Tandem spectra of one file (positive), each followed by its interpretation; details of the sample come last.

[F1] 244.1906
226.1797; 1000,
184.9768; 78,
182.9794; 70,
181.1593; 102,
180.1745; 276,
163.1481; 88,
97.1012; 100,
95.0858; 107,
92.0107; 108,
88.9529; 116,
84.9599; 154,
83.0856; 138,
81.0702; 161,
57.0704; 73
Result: Losses from the precursor: H2O to 226.1797, CH2O2 + H2O to 180.1745. Assigned ions: 226.1797 C13H24NO2+, 181.1593 C12H21O+, 180.1745 C12H22N+, 95.0858 C7H11+, 83.0856 C6H11+, 81.0702 C6H9+. Tentatively N-Undecanoylglycine, CCCCCCCCCCC(=O)NCC(=O)O or a related isomer (C13H25NO3, [M+H]+). (p = 0.57). Elutes at 2.7 min.
Possible structures for C13H25NO3 [M+H]+ (probability): N-Undecanoylglycine, CCCCCCCCCCC(=O)NCC(=O)O (0.57) | none of these (0.43)

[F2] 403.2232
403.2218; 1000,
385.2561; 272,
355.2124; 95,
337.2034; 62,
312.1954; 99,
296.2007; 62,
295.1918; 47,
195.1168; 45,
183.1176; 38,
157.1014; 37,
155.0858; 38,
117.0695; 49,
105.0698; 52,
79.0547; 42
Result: By mass alone: 117.0695 C9H9+, 105.0698 C8H9+, 79.0547 C6H7+. Elutes at 2.6 min.

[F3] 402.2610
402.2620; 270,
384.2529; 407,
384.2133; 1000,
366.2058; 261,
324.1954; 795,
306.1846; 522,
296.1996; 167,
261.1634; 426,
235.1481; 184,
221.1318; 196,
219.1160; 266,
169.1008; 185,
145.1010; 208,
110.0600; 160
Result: C24H36NO4+; most likely C24H35NO4 as [M+H]+. No structure assigned. (p = 0.97). Elutes at 2.3 min.

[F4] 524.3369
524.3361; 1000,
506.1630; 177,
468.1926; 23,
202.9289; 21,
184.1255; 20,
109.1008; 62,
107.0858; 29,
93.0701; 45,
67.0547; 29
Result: By mass alone: 109.1008 C8H13+, 107.0858 C8H11+, 93.0701 C7H9+. Elutes at 2.5 min.

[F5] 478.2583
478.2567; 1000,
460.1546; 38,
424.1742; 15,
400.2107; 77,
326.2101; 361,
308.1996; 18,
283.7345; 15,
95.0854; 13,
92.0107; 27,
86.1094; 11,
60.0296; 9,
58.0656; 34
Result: Losses from the precursor: C6H6 to 400.2107. Assigned ions: 400.2107 C23H30NO5+, 326.2101 C21H28NO2+, 308.1996 C21H26NO+, 58.0656 C3H8N+. Ion formula probably C29H36NO5+. (p = 0.55). Elutes at 2.2 min.
Possible structures for C29H35NO5 [M+H]+ (probability): O=C(O)C1=C(C(=O)OC(COc2ccccc2CCc2ccccc2)CN2CCCC2)CCCC1 (0.39) | none of these (0.61)

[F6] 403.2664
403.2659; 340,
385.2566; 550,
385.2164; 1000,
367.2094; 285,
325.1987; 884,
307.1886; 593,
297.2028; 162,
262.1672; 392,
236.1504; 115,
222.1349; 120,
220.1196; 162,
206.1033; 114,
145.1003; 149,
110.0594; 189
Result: Losses from the precursor: H2O to 385.2566. Ion formula probably C24H36NO4+. What was isolated is the M+1 isotope of that ion. Elutes at 2.3 min.

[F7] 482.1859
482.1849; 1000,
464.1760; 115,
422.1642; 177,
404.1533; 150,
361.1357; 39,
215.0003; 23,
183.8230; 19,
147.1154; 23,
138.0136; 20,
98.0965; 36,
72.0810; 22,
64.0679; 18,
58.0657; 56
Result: Losses from the precursor: H2O to 464.1760, C2H4O2 to 422.1642. By mass alone: 98.0965 C6H12N+, 72.0810 C4H10N+, 58.0657 C3H8N+. Ranked ion formulas (unconfirmed): C23H32NO8S+, score 0.12. Elutes at 2.6 min.

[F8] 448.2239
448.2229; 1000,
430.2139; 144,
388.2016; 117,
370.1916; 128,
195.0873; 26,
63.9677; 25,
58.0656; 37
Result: Losses from the precursor: H2O to 430.2139, C2H4O2 to 388.2016. By mass alone: 58.0656 C3H8N+. Elutes at 2.4 min.

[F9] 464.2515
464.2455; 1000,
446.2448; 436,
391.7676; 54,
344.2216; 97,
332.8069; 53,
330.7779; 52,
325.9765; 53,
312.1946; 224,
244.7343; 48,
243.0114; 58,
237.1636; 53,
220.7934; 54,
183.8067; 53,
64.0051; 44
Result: Ranked ion formulas (unconfirmed): C27H34N3O4+, score 0.11. Elutes at 2.2 min.

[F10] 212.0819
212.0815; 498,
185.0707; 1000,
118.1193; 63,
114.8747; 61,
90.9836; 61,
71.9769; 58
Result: Losses from the precursor: HCN to 185.0707. C12H10N3O+; most likely C12H9N3O as [M+H]+. No structure assigned. (p = 0.90). Elutes at 2.5 min.

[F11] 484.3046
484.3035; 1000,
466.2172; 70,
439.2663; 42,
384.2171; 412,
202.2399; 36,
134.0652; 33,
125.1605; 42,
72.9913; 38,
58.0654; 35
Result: By mass alone: 72.9913 C2HO3+, 58.0654 C3H8N+. Ranked ion formulas (unconfirmed): C29H42NO5+, score 0.19. Elutes at 2.2 min.

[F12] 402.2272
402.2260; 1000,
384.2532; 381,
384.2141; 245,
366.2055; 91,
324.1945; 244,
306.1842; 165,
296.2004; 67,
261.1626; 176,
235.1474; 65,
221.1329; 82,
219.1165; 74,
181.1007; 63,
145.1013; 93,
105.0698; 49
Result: Losses from the precursor: 2 H2O to 366.2055. C23H32NO5+; most likely C23H31NO5 as [M+H]+. No structure assigned. (p = 0.97). Elutes at 2.4 min.

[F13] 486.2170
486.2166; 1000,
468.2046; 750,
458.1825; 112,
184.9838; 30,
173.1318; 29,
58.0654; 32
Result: Losses from the precursor: H2O to 468.2046. Ranked ion formulas (unconfirmed): C17H37NNaO13+, score 0.10. Elutes at 2.3 min.

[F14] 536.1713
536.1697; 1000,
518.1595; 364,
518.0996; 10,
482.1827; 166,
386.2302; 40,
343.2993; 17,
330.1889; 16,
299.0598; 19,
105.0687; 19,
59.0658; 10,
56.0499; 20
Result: Losses from the precursor: H2O to 518.1595. By mass alone: 56.0499 C3H6N+. Elutes at 2.0 min.

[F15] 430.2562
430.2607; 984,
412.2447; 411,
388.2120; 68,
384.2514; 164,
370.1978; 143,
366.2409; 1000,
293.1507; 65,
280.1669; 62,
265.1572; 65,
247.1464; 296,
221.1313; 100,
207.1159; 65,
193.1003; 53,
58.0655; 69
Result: Losses from the precursor: H2O to 412.2447, CH2O2 to 384.2514, CH2O2 + H2O to 366.2409. By mass alone: 58.0655 C3H8N+. Elutes at 2.1 min.

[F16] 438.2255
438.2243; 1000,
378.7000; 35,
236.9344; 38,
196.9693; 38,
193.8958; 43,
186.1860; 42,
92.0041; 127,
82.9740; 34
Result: The ion is C24H33NNaO5+. This ion alone may not settle the call. Elutes at 2.4 min.

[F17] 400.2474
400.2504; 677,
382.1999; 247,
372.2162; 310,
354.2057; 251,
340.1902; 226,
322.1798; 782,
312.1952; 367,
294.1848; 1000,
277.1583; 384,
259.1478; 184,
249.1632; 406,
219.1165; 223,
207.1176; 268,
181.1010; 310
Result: Losses from the precursor: C2H4 to 372.2162, C2H6O to 354.2057. Elutes at 2.1 min.

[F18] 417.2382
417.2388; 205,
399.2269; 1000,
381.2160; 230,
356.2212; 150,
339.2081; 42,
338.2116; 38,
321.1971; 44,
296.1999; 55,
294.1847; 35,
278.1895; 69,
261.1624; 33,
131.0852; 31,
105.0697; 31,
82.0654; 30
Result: Losses from the precursor: H2O to 399.2269, 2 H2O to 381.2160. Assigned ions: 399.2269 C23H31N2O4+, 381.2160 C23H29N2O3+, 356.2212 C22H30NO3+, 278.1895 C20H24N+. C23H33N2O5+; most likely C23H32N2O5 as [M+H]+. No structure assigned. (p = 0.84). Elutes at 2.2 min.

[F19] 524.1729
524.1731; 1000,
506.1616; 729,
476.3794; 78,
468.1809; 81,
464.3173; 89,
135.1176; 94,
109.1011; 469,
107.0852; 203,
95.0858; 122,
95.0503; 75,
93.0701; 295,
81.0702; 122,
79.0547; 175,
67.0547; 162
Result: Losses from the precursor: H2O to 506.1616. Ranked ion formulas (unconfirmed): C31H26NO7+, score 0.53; C19H30N3O14+, score 0.29; C17H35NO15P+, score 0.09. Assuming C31H26NO7+: peaks explained: 506.1616 C31H24NO6+, 109.1011 C8H13+, 107.0852 C8H11+, 93.0701 C7H9+, 79.0547 C6H7+, 67.0547 C5H7+. Elutes at 2.6 min.

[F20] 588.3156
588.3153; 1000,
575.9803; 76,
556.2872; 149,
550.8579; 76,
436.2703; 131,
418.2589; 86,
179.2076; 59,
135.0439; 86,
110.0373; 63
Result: Losses from the precursor: CH4O to 556.2872. Fragment formulas: 556.2872 C31H42NO8+, 436.2703 C24H38NO6+, 418.2589 C24H36NO5+, 135.0439 C8H7O2+. Ion formula probably C32H46NO9+. (p = 0.52). Elutes at 2.2 min.
Possible structures for C32H45NO9 [M+H]+ (probability): CCN1CC2(COC)C(O)CC(OC)C34C5CC6(O)C(OC)CC(O)(C(CC23)C14)C5C6OC(=O)c1ccc(OC)cc1 (0.08) | CCN1CC2(COC)CCC(OC)C34C5CC6(O)C(OC)CC(O)(C(CC23O)C14)C5C6OC(=O)c1ccc(OC)cc1 (0.06) | none of these (0.86)

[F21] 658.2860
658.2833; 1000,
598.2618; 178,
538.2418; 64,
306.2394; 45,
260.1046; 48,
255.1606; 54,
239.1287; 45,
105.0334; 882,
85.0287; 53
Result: Losses from the precursor: C2H4O2 to 598.2618. By mass alone: 85.0287 C4H5O2+. Ranked ion formulas (unconfirmed): C34H44NO12+, score 0.19. Elutes at 2.6 min.

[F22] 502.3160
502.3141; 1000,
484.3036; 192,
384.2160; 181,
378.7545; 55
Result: Losses from the precursor: H2O to 484.3036. Fragment formulas: 484.3036 C29H42NO5+, 384.2160 C23H30NO4+. Ion formula probably C29H44NO6+. (p = 0.54). Elutes at 2.2 min.

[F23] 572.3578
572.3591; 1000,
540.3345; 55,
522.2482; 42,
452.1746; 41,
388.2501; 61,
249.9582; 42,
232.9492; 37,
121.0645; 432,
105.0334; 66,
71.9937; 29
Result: Ranked ion formulas (unconfirmed): C33H50NO7+, score 0.35. Elutes at 2.3 min.

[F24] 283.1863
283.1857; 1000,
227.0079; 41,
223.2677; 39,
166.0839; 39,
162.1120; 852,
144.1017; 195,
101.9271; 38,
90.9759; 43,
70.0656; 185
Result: Fragments: 162.1120 C7H16NO3+, 144.1017 C7H14NO2+, 70.0656 C4H8N+. [M+H]+ of C11H26N2O6, probably Bis-tris propane, OCC(CO)(CO)NCCCNC(CO)(CO)CO. Likely class: Organonitrogen compounds. (p = 0.72). Elutes at 2.8 min.
Possible structures for C11H26N2O6 [M+H]+ (probability): Bis-tris propane, OCC(CO)(CO)NCCCNC(CO)(CO)CO (0.72) | none of these (0.28)

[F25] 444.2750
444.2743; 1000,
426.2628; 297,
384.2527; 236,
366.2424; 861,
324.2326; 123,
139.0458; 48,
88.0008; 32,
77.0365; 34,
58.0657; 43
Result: Losses from the precursor: H2O to 426.2628, C2H4O2 to 384.2527. Main product ions: 426.2628 C26H36NO4+, 384.2527 C24H34NO3+, 366.2424 C24H32NO2+, 324.2326 C22H30NO+. C26H38NO5+; most likely C26H37NO5 as [M+H]+. No structure assigned. (p = 0.72). Elutes at 2.1 min.
Possible structures for C26H37NO5 [M+H]+ (probability): 12-acetyllucidusculine, C=C1C2CC3(C1OC(C)=O)C1CC4C5(C)CCC(O)C4(C1N(CC)C5)C3CC2OC(C)=O (0.22) | none of these (0.78)

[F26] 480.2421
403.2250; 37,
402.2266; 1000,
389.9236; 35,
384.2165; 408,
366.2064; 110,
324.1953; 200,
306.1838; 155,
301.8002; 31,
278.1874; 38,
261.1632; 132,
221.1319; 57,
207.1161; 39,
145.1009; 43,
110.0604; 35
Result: Ranked ion formulas (unconfirmed): C25H38NO6S+, score 0.25. Elutes at 2.3 min.

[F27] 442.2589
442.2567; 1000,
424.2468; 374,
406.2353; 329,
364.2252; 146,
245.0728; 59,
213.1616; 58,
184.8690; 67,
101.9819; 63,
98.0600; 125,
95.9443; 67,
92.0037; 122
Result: Losses from the precursor: H2O to 424.2468. Assigned ions: 424.2468 C26H34NO4+, 406.2353 C26H32NO3+, 364.2252 C24H30NO2+, 98.0600 C5H8NO+. Ion formula probably C26H36NO5+. (p = 0.65). Elutes at 2.6 min.

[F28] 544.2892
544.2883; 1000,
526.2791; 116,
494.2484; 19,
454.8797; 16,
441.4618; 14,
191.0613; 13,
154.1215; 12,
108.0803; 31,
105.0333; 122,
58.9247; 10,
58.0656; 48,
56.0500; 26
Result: Losses from the precursor: H2O to 526.2791. Assigned ions: 526.2791 C30H40NO7+, 154.1215 C9H16NO+, 108.0803 C7H10N+, 105.0333 C7H5O+, 58.0656 C3H8N+, 56.0500 C3H6N+. Ion formula probably C30H42NO8+. (p = 0.52). Elutes at 2.1 min.
Possible structures for C30H41NO8 [M+H]+ (probability): CCN1CC2(COC(=O)c3ccccc3)CCC(O)C34C5CC6C(OC)CC(OC)(C5C6O)C(O)(C(O)C23)C14 (0.23) | CCN1CC2(C)CCC(O)C34C2C(OC)C(O)(C13)C1(O)CC(OC)C2CC4(O)C1C2OC(=O)c1ccccc1 (0.10) | CCN1CC2(CO)CCC(O)C34C5CC6C(OC)CC(O)(C5C6OC(=O)c5ccccc5)C(O)(C(OC)C23)C14 (0.06) | none of these (0.61)

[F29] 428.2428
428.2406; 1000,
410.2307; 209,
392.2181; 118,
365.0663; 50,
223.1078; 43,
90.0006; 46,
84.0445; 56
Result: Losses from the precursor: H2O to 410.2307. By mass alone: 84.0445 C4H6NO+. Commonly read as 84.0445 (glutamate or glutamine fragment), though other structures fit. Elutes at 2.4 min.

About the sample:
Acquired on: LTQ Orbitrap
Preparation in this study: Pure compounds analysed by LC-MS/MS on an LTQ Orbitrap in positive ion mode.
Run type: standard
Material: pure plant-isolated natural compound
Method: LTQ Orbitrap, positive mode
Project: MSMS-Chooser-[PF078-Stds-01]
Tags: Natural produtcs, Plant isolated compounds, Pure compounds
Accession: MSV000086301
